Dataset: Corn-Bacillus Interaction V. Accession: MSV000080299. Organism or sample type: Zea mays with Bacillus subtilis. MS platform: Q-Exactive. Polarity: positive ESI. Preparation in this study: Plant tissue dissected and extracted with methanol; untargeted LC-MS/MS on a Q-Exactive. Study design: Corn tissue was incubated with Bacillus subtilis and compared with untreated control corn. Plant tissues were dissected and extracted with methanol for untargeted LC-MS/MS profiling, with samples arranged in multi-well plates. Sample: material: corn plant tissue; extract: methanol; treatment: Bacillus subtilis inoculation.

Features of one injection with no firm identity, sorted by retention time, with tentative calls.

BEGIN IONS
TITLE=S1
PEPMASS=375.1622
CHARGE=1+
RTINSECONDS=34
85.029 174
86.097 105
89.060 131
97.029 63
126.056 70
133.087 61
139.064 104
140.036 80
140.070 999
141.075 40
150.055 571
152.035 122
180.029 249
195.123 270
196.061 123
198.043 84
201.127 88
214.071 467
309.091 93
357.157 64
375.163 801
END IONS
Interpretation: By mass alone: 97.029 C5H5O2+, 89.060 C4H9O2+, 85.029 C4H5O2+.

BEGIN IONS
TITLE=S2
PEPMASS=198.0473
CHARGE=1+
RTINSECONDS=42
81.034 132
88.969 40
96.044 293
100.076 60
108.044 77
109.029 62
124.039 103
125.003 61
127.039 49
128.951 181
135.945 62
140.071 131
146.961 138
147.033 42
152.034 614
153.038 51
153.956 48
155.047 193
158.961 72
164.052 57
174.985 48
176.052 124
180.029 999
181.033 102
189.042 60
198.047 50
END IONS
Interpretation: Likely calcium adduct ion: CaC4H16NO3S+.

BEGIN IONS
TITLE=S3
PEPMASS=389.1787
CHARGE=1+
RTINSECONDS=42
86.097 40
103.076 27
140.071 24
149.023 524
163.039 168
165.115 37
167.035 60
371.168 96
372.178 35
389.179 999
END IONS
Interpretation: Neutral losses: H2O to 371.168. By mass alone: 86.097 C5H12N+.

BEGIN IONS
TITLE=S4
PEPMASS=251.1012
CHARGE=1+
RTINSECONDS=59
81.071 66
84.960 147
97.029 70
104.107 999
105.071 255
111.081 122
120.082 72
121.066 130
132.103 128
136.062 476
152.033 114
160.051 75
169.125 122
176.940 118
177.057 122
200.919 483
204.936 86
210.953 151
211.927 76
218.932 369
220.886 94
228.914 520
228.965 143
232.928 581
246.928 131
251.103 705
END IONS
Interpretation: By mass alone: 111.081 C7H11O+, 104.107 C5H14NO+, 97.029 C5H5O2+. Often a marker: 104.107 (choline); isomers are possible.

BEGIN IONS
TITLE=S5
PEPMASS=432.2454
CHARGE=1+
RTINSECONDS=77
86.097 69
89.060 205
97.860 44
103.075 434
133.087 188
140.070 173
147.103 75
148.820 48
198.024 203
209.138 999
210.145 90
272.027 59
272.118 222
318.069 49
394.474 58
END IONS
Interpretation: By mass alone: 89.060 C4H9O2+, 86.097 C5H12N+. Often a marker: 89.060 (polyethylene glycol unit); isomers are possible.

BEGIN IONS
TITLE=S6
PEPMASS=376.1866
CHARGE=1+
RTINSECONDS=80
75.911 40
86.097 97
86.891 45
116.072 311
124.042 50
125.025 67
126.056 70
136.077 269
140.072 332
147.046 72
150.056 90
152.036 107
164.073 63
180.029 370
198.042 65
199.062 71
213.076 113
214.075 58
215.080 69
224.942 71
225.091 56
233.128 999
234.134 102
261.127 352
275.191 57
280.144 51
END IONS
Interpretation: [M+H]+ of C19H25N3O5; a weak lead is Pro-Tyr-Pro, O=C(NC(Cc1ccc(O)cc1)C(=O)N1CCCC1C(=O)O)C1CCCN1 or something close to it.
Peak assignments: m/z 86.097 C5H12N+; m/z 126.056 C6H8NO2+; m/z 150.056 C8H8NO2+; m/z 180.029 C8H6NO4+ (loss of C11H20N2O); m/z 213.076 C10H13O5+ (loss of C9H13N3); m/z 215.080 C12H11N2O2+ (loss of C7H15NO3); m/z 225.091 C15H13O2+ (loss of C4H13N3O3); m/z 233.128 C13H17N2O2+ (loss of C6H9NO3); m/z 261.127 C17H15N3+•; m/z 280.144 C17H18N3O+ (loss of C2H8O4)
Chance of each structure for C19H25N3O5 [M+H]+: Pro-Tyr-Pro, O=C(NC(Cc1ccc(O)cc1)C(=O)N1CCCC1C(=O)O)C1CCCN1 0.34; Tyr-Pro-Pro, NC(Cc1ccc(O)cc1)C(=O)N1CCCC1C(=O)N1CCCC1C(=O)O 0.15; other 0.51

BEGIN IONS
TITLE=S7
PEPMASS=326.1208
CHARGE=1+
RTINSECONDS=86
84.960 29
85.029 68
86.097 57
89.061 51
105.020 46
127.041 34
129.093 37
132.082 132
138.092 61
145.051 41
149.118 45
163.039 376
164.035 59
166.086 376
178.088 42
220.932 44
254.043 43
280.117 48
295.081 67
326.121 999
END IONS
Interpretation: Best ion formula, uncertain: C13H21NNaO7+. This ion alone may not settle the call.
Peak assignments: m/z 85.029 C4H5O2+; m/z 86.097 C5H12N+; m/z 89.061 C4H9O2+; m/z 138.092 C8H12NO+ (loss of C5H9NaO6); m/z 145.051 C9H7NO+•; m/z 149.118 C7H17O3+ (loss of C6H4NNaO4); m/z 163.039 C9H7O3+ (loss of C4H14NNaO4); m/z 164.035 C8H6NO3+ (loss of C5H15NaO4); m/z 166.086 C9H12NO2+ (loss of C4H9NaO5); m/z 326.121 C13H21NNaO7+ precursor

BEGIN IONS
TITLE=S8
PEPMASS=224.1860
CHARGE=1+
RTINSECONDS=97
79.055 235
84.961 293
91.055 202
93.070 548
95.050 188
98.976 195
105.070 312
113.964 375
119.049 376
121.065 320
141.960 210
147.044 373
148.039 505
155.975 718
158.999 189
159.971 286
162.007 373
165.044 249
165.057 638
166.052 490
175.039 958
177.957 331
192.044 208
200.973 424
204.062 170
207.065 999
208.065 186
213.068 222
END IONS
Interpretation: Best ion formula, uncertain: C10H26NO4+. The call may need more than this one scan. Much of the strong signal is not assigned to this ion.

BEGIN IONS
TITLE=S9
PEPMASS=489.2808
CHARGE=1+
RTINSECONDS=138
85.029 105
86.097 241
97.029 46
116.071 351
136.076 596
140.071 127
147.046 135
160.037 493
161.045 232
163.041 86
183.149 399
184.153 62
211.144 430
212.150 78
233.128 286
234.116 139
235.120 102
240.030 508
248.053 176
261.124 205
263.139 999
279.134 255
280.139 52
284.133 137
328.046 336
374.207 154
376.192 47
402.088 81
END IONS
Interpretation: By mass alone: 140.071 C7H10NO2+, 116.071 C5H10NO2+, 86.097 C5H12N+, 85.029 C4H5O2+. Often a marker: 86.097 (leucine or isoleucine immonium); isomers are possible.

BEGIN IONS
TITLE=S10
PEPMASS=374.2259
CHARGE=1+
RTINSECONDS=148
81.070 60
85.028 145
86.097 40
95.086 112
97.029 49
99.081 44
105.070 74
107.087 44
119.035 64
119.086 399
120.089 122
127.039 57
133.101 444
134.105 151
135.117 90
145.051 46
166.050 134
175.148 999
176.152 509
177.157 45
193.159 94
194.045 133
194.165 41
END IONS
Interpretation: Ion C19H33O7+, likely [M+H]+ of C19H32O7; structure open. What was isolated is the M+1 isotope of that ion.

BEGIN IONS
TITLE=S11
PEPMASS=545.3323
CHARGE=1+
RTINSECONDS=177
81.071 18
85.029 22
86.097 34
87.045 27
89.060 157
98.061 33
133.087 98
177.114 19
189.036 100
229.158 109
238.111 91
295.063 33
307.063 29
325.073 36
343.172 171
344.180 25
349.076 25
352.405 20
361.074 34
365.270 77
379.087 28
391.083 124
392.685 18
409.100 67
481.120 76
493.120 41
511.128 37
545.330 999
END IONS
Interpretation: Neutral losses: C6H12O6 to 365.270. By mass alone: 98.061 C5H8NO+, 89.060 C4H9O2+, 87.045 C4H7O2+, 86.097 C5H12N+, 85.029 C4H5O2+. Often a marker: 89.060 (polyethylene glycol unit), 86.097 (leucine or isoleucine immonium); isomers are possible.

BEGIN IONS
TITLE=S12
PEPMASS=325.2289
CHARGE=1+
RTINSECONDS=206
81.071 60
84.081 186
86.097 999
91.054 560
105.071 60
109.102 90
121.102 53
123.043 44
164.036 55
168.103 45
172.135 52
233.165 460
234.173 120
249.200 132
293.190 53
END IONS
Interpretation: By mass alone: 109.102 C8H13+, 91.054 C7H7+, 86.097 C5H12N+, 84.081 C5H10N+, 81.071 C6H9+. Often a marker: 91.054 (benzyl or tropylium), 86.097 (leucine or isoleucine immonium), 84.081 (lysine or pipecolate immonium); isomers are possible. Tentative formulas, best first: C21H29N2O+, score 0.27. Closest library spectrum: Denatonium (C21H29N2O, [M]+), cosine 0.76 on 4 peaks; too weak to name it.

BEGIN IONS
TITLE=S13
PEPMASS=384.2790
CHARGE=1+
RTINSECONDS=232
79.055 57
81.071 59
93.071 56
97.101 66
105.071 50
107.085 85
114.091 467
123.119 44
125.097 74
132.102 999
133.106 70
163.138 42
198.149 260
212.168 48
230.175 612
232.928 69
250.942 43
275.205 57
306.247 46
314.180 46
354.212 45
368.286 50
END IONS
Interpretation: By mass alone: 125.097 C8H13O+, 107.085 C8H11+, 97.101 C7H13+, 93.071 C7H9+, 81.071 C6H9+, 79.055 C6H7+.

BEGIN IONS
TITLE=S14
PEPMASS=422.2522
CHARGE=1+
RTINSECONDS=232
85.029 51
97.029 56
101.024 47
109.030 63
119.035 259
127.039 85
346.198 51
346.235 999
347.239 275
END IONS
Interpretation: Best ion formula, uncertain: C21H37NNaO6+. This ion alone may not settle the call.
Peak assignments: m/z 85.029 C4H5O2+; m/z 101.024 C4H5O3+; m/z 127.039 C6H7O3+; m/z 346.198 C18H29NNaO4+ (loss of C3H8O2); m/z 346.235 C19H33NNaO3+ (loss of C2H4O3)

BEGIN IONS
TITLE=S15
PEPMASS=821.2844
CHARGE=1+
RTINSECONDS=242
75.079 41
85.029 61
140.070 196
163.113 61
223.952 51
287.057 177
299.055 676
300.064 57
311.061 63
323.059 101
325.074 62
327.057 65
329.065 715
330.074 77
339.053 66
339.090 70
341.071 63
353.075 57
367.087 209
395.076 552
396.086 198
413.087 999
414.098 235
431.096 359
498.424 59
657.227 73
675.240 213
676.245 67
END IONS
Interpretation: Best ion formula, uncertain: C39H49O19+.
Peak assignments: m/z 85.029 C4H5O2+; m/z 163.113 C11H15O+; m/z 299.055 C16H11O6+; m/z 311.061 C10H15O11+; m/z 327.057 C10H15O12+; m/z 329.065 C17H13O7+; m/z 341.071 C11H17O12+; m/z 367.087 C13H19O12+; m/z 395.076 C21H15O8+; m/z 396.086 C21H16O8+•; m/z 413.087 C21H17O9+; m/z 414.098 C14H22O14+•; m/z 431.096 C21H19O10+; m/z 657.227 C26H41O19+ (loss of C13H8); m/z 675.240 C37H39O12+ (loss of C2H10O7)
